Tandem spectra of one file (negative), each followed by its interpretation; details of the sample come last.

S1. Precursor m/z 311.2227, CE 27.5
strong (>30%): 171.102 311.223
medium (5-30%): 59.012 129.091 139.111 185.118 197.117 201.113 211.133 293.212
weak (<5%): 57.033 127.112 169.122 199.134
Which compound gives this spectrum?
Ion formula probably C18H31O4-. The call may need more than this one scan.

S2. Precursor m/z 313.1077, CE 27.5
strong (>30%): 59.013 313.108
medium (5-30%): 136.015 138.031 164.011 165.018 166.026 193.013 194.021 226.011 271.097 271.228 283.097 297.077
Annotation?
Ion C18H17O5-, likely [M-H]- of C18H18O5; structure open.

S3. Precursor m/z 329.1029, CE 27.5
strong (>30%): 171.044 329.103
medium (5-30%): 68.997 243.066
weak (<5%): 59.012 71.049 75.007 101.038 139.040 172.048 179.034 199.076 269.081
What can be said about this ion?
Ion C18H17O6-, likely [M-H]- of C18H18O6; structure open.

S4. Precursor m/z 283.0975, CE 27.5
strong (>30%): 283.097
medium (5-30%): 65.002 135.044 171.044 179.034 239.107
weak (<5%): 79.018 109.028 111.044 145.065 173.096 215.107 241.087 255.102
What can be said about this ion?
Neutral losses: CO to 255.102, C2H2O to 241.087, CO2 to 239.107.

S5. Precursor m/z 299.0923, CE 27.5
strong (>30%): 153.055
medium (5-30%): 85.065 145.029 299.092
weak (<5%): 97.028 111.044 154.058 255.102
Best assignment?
The ion is C17H15O5-.

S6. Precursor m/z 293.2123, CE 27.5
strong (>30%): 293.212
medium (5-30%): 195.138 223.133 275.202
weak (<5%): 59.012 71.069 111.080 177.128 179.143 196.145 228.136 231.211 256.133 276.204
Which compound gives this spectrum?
Ion formula probably C18H29O3-. The call may need more than this one scan. Estimated probability 0.68.
Assigned peaks: m/z 177.128 C12H17O-; m/z 195.138 C12H19O2- (loss of C6H10O); m/z 223.133 C13H19O3- (loss of C5H10); m/z 275.202 C18H27O2- (loss of H2O); m/z 293.212 C18H29O3- precursor

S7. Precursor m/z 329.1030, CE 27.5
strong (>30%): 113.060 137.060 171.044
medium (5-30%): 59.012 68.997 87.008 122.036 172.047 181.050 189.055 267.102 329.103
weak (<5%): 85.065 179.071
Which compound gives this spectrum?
Ion C18H17O6-, likely [M-H]- of C18H18O6; structure open. Estimated probability 0.78.
Assigned peaks: m/z 122.036 C7H6O2-•; m/z 137.060 C8H9O2-; m/z 171.044 C11H7O2-; m/z 179.071 C10H11O3-; m/z 181.050 C9H9O4-; m/z 189.055 C11H9O3-; m/z 267.102 C17H15O3- (loss of CH2O3); m/z 329.103 C18H17O6- precursor

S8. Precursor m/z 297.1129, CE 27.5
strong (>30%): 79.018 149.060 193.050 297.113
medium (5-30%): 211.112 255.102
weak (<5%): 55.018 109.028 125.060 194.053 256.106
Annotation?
Ion C18H17O4-, likely [M-H]- of C18H18O4; structure open.

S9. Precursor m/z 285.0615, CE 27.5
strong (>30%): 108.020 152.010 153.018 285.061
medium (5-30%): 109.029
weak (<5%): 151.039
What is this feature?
Neutral losses: C5H8O4 to 153.018, C6H8O6 to 109.029. Small ions: 108.020 C4H2N3O-.

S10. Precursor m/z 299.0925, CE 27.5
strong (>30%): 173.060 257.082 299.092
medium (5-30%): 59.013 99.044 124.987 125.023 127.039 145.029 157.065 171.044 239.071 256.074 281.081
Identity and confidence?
The ion is C17H15O5-.

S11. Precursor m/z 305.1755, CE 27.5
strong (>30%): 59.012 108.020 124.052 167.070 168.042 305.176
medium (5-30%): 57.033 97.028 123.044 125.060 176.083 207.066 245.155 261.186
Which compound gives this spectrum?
Neutral losses: CO2 to 261.186, C2H4O2 to 245.155.

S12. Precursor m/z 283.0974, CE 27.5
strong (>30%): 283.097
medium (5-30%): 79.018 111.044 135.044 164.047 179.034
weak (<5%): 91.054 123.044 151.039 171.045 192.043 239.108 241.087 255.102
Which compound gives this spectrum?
Neutral losses: CO to 255.102, C2H2O to 241.087, CO2 to 239.108.

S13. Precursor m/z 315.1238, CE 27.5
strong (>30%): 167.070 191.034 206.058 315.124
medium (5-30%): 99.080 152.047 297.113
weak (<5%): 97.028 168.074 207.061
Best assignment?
Ion formula probably C18H19O5-. Estimated probability 0.79.
Assigned peaks: m/z 167.070 C9H11O3-; m/z 191.034 C10H7O4-; m/z 206.058 C11H10O4-•; m/z 297.113 C18H17O4- (loss of H2O); m/z 315.124 C18H19O5- precursor

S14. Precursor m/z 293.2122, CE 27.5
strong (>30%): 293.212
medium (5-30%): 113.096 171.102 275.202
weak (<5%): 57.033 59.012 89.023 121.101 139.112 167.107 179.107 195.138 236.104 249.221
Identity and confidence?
Ion formula probably C18H29O3-. The call may need more than this one scan.

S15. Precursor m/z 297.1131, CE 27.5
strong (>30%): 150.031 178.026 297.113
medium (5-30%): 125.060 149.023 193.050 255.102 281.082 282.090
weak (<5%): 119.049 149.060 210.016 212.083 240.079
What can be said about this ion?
Neutral losses: C2H2O to 255.102. Small ions: 150.031 C6H4N3O2-.

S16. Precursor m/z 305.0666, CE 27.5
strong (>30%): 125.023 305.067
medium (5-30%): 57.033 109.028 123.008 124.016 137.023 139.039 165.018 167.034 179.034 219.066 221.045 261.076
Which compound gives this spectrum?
Ion formula probably C15H13O7-. The call may need more than this one scan.

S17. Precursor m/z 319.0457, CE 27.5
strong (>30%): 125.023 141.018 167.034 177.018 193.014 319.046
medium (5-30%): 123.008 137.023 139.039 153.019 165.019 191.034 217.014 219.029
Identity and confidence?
Unassigned.

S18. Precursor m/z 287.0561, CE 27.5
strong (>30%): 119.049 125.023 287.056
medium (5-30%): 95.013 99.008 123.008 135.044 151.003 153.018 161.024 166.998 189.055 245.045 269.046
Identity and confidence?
The ion is C15H11O6-.

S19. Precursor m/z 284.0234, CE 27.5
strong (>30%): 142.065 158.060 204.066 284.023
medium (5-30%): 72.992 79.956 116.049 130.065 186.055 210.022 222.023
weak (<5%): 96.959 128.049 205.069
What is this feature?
Neutral losses: C2H2O3 to 210.022, SO3 to 204.066.

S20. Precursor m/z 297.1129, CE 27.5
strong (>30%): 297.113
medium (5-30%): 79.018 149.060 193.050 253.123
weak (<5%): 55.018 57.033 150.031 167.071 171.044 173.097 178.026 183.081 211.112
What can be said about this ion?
Ion C18H17O4-, likely [M-H]- of C18H18O4; structure open.

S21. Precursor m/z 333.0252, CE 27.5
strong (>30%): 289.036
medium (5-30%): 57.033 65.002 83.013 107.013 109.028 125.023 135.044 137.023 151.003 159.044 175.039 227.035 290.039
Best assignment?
Neutral losses: CO2 to 289.036. Formula candidates: C11H14ClN4O2S2- (score 0.12, explains 73%).

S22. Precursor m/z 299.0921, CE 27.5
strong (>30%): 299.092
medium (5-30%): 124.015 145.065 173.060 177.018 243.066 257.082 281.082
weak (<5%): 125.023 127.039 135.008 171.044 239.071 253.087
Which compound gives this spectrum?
Neutral losses: H2O to 281.082, C2H2O to 257.082, CH2O2 to 253.087, C2H4O2 to 239.071.

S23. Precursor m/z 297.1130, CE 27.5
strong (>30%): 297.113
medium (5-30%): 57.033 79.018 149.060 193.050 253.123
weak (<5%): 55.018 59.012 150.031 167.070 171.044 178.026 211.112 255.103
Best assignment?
Ion C18H17O4-, likely [M-H]- of C18H18O4; structure open.

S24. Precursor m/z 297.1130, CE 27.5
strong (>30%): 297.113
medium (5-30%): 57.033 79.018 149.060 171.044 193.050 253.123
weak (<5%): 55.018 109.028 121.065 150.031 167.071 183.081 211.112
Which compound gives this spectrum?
Ion C18H17O4-, likely [M-H]- of C18H18O4; structure open.

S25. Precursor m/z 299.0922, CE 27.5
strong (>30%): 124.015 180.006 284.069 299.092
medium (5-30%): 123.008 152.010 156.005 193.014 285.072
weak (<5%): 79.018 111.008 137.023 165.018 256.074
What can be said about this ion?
The ion is C17H15O5-.

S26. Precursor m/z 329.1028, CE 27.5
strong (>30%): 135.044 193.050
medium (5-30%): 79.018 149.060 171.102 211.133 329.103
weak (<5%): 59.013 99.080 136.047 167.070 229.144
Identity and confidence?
The ion is C18H17O6-.

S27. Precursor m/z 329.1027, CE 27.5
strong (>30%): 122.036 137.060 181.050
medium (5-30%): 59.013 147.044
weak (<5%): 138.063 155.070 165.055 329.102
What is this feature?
Ion C18H17O6-, likely [M-H]- of C18H18O6; structure open.

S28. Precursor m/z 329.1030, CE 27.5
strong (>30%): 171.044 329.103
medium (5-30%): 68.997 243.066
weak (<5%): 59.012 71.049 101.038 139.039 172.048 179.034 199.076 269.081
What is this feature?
Ion C18H17O6-, likely [M-H]- of C18H18O6; structure open.

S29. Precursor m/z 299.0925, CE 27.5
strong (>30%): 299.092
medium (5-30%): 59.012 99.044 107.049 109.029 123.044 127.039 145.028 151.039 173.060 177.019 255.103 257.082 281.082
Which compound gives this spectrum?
The ion is C17H15O5-.

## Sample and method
Species named by the depositors: Morella rubra
MS platform: Q Exactive
Data set: Reference metabolome of Morella rubra, several tissues, redundant spectra removed
